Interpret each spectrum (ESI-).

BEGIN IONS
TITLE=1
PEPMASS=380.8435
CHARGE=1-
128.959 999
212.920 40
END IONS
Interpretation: Reads as inorganic or metal-containing ion. Eluted at 5.4 min. Energy setting: 30.

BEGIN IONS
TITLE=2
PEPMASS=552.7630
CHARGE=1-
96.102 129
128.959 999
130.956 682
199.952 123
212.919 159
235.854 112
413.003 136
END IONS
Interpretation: Reads as inorganic or metal-containing ion. This scan alone may not settle the call. Eluted at 5.4 min. Energy setting: 30.

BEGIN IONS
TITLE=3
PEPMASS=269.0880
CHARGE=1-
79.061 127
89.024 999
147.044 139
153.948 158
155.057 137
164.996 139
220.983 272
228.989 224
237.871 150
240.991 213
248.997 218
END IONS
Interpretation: Tentative composition C9H17O9-. This scan alone may not settle the call. Eluted at 5.7 min. Energy setting: 30.

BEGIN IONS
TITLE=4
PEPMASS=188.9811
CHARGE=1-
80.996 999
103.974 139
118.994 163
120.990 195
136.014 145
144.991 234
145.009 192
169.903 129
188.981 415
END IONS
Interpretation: Ion C4HF4O4-, likely [M-H]- of C4H2F4O4; structure open. Eluted at 5.7 min. Energy setting: 30.
Ranked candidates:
- 49% 2,2,3,3-tetrafluorobutanedioic acid, O=C(O)C(F)(F)C(F)(F)C(=O)O as [M-H]-
- 6% fluoro 2,3,3-trifluoroprop-2-enoate, O=C(OF)C(F)=C(F)F as [M+HCOO]-
- 45% something else
Annotated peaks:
- 80.996 C2F3-
- 118.994 C4HF2O2-
- 144.991 C3HF4O2-
- 188.981 C4HF4O4- precursor

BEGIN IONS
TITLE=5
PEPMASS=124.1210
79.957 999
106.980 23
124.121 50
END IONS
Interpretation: Reads as inorganic or metal-containing ion. The spectrum may be mixed. Eluted at 6.1 min. Energy setting: 30.

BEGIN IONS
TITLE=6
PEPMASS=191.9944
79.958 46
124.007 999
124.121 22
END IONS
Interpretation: Tentatively Taurine, NCCS(=O)(=O)O (C2H7NO3S, [M-H+HCOONa]-). This ion alone may not settle the call. Eluted at 6.1 min. Energy setting: 30.
Annotated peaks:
- 124.007 C2H6NO3S-

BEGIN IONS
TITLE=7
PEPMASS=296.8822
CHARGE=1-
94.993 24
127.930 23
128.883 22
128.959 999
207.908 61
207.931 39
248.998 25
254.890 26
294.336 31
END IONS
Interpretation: Reads as inorganic or metal-containing ion. Eluted at 5.5 min. Energy setting: 30.

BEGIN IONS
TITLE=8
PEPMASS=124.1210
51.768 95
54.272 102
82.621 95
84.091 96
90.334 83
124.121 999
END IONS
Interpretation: Reads as inorganic or metal-containing ion. This scan alone may not settle the call. Eluted at 5.9 min. Energy setting: 30.

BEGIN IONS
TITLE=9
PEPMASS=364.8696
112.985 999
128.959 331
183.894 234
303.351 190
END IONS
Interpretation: Reads as inorganic or metal-containing ion. Eluted at 5.5 min. Energy setting: 30.

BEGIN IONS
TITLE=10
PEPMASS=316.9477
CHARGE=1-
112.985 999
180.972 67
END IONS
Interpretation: Probably not a sample metabolite as such: salt cluster ion, C5HO6F6Na2-. Eluted at 6.1 min. Energy setting: 30.

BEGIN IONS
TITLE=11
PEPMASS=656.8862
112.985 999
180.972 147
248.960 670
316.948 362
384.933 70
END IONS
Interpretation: Reads as inorganic or metal-containing ion. Eluted at 6.1 min. Energy setting: 30.

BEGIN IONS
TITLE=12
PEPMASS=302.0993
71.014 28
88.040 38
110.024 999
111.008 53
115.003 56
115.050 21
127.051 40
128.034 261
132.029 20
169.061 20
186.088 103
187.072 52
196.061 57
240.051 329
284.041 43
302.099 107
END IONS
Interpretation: Candidate ion formulas, none certain: C11H16N3O7- 0.71. Top candidate: [M-H]- of C11H17N3O7. Assuming C11H16N3O7-: main product ions: 240.051 C10H10NO6-, 196.061 C9H10NO4-, 187.072 C7H11N2O4-, 186.088 C7H12N3O3-, 128.034 C5H6NO3-, 127.051 C5H7N2O2-, 115.003 C4H3O4-, 111.008 C5H3O3-, 110.024 C5H4NO2-. The spectrum may be mixed. Eluted at 5.6 min. Energy setting: 30.

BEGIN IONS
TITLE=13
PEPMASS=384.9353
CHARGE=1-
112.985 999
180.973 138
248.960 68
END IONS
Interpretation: Probably not a sample metabolite as such: salt cluster ion, C6O6F9Na2-. Eluted at 6.1 min. Energy setting: 30.

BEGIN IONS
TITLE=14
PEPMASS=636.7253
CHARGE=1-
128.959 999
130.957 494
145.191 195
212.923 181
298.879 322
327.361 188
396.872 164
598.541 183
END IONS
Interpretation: Reads as inorganic or metal-containing ion. Eluted at 5.4 min. Energy setting: 30.

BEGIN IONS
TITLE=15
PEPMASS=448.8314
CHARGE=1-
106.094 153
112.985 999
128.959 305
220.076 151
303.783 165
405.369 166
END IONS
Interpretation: Reads as inorganic or metal-containing ion. Eluted at 5.5 min. Energy setting: 30.

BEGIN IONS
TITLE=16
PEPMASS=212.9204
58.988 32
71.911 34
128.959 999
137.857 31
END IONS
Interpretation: Reads as inorganic or metal-containing ion. Eluted at 5.4 min. Energy setting: 30.

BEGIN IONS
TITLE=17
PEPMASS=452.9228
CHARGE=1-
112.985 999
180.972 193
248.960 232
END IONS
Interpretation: Reads as inorganic or metal-containing ion. Eluted at 6.1 min. Energy setting: 30.

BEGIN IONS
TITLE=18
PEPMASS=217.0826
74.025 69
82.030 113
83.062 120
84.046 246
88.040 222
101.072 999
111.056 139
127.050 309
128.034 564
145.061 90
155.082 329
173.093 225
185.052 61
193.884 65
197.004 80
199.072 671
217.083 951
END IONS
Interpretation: Tentatively N-lactoylglutamine, CC(O)C(=O)NC(CCC(N)=O)C(=O)O (C8H14N2O5, [M-H]-). Eluted at 5.6 min. Energy setting: 30.
Ranked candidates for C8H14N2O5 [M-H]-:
- 68% N-lactoylglutamine, CC(O)C(=O)NC(CCC(N)=O)C(=O)O
- 32% something else
Annotated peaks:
- 74.025 C2H4NO2-
- 82.030 C4H4NO-
- 83.062 C4H7N2-
- 84.046 C4H6NO-
- 88.040 C3H6NO2-
- 101.072 C4H9N2O-
- 111.056 C5H7N2O-
- 127.050 C5H7N2O2-
- 128.034 C5H6NO3-
- 145.061 C5H9N2O3-
- 155.082 C7H11N2O2-
- 173.093 C7H13N2O3-
- 199.072 C8H11N2O4-
- 217.083 C8H13N2O5- precursor

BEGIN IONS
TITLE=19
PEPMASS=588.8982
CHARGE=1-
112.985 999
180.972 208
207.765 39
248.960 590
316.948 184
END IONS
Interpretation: Reads as inorganic or metal-containing ion. Eluted at 6.1 min. Energy setting: 30.

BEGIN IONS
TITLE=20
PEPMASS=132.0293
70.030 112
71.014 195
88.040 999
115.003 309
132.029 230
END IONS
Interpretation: [M-H]- of C4H7NO4; probably Aspartic acid, NC(CC(=O)O)C(=O)O or a near isomer. Eluted at 5.6 min. Energy setting: 30.
Ranked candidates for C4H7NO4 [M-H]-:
- 27% Aspartic acid, NC(CC(=O)O)C(=O)O
- 73% something else
Annotated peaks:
- 70.030 C3H4NO-
- 71.014 C3H3O2-
- 88.040 C3H6NO2-
- 115.003 C4H3O4-
- 132.029 C4H6NO4- precursor

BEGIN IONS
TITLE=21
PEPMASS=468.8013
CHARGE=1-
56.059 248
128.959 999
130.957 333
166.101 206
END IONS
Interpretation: Reads as inorganic or metal-containing ion. Eluted at 5.4 min. Energy setting: 30.

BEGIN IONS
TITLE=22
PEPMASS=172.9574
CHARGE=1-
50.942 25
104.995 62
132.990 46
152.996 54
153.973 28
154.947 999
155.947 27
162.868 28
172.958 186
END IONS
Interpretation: Reads as inorganic or metal-containing ion. Eluted at 5.9 min. Energy setting: 30.

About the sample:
Instrument: Thermo Q Exactive HF hybrid Orbitrap
Run type: pooled QC
This injection: chromatography: HILIC; XBridge BEH Amide (100 x 2.1mm,2.5um); material: HEK cells
Study: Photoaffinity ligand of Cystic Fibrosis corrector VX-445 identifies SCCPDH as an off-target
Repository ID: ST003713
